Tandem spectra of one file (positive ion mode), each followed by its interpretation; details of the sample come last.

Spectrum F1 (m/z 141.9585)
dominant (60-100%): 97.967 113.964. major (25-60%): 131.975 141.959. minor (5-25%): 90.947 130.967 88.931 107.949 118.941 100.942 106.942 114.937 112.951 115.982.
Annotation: Reads as inorganic or metal-containing ion. RT 456 s.

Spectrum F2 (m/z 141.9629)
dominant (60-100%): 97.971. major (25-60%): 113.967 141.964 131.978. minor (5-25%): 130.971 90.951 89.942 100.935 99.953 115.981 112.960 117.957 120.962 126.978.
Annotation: Reads as inorganic or metal-containing ion. RT 457 s.

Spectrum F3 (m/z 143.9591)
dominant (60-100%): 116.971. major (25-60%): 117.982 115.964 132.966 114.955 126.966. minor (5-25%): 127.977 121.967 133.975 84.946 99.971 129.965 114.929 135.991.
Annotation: Reads as inorganic or metal-containing ion. RT 451 s.

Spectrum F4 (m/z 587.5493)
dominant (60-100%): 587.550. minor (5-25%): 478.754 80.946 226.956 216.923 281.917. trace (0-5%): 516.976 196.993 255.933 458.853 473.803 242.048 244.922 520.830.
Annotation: Ion formula probably C36H72N2NaO2+. This ion alone may not settle the call. RT 446 s.

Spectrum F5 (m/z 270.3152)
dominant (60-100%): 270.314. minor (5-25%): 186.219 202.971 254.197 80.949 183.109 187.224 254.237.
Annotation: Ion formula probably C18H40N+. RT 431 s.

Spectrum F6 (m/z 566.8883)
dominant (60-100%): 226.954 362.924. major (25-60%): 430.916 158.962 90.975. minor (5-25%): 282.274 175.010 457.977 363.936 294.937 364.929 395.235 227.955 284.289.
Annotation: Reads as inorganic or metal-containing ion. RT 450 s.

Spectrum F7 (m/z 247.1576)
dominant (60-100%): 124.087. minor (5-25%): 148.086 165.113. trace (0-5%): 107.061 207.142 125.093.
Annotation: Ranked ion formulas (unconfirmed): C13H19N4O+ 0.09. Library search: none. RT 434 s.

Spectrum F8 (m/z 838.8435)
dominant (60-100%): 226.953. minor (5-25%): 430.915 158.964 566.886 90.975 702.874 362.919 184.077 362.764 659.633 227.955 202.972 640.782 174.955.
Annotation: Likely salt cluster ion: C12H8O20F6Na11+. This scan alone may not settle the call. RT 449 s.

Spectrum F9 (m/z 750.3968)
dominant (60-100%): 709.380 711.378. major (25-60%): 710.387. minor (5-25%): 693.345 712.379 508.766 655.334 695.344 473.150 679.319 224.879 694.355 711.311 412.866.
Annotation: Ranked ion formulas (unconfirmed): C46H56NO8+ 0.12. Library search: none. RT 443 s.

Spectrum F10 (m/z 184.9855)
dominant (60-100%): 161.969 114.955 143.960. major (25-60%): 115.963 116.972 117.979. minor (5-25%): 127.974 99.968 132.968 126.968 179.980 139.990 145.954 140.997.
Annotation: Reads as inorganic or metal-containing ion. RT 451 s.

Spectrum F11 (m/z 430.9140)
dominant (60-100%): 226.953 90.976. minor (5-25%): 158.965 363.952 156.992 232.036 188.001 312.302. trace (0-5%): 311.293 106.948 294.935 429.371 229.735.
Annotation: Reads as inorganic or metal-containing ion. RT 450 s.

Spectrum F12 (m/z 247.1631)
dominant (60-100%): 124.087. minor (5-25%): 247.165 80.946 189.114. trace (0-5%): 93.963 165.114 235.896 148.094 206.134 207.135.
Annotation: Possibly a dimer of the ion at 124.087. Formula: undetermined. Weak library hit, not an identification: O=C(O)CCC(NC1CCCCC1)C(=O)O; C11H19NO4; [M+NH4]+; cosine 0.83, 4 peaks. RT 432 s.

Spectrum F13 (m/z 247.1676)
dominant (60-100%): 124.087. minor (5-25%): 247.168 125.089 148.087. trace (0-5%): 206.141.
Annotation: Ion formula probably C16H23O2+. RT 449 s.

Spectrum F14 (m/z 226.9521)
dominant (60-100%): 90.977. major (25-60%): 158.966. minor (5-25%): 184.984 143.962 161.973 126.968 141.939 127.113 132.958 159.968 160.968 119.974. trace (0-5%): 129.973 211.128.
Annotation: Reads as inorganic or metal-containing ion. RT 449 s.

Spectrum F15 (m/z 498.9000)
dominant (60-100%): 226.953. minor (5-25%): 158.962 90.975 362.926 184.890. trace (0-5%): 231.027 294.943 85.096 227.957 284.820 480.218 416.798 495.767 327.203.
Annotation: Reads as inorganic or metal-containing ion. RT 449 s.

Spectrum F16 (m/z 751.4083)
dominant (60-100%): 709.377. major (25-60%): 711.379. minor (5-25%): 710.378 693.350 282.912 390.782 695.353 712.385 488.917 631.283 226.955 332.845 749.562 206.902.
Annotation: Formula: undetermined. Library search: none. RT 438 s.

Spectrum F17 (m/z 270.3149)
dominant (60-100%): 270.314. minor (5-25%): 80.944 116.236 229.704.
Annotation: The ion is C18H40N+. This scan alone may not settle the call. RT 419 s.

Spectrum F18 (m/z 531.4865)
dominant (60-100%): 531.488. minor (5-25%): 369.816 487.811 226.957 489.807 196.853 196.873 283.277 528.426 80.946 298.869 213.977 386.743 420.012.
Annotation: The ion is C32H64N2NaO2+. This ion alone may not settle the call. Some main peaks are unassigned, so the spectrum may be mixed. RT 425 s.

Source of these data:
Species: Homo sapiens
MS platform: maXis
Preparation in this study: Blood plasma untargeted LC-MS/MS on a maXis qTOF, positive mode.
Clinical group: before antibiotics
Material: blood plasma
Time: 120 min after dosing
Method: LC-MS/MS positive mode maXis
Treatment: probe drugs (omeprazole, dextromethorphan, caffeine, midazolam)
Title: INN - Drug Metabolism Blood
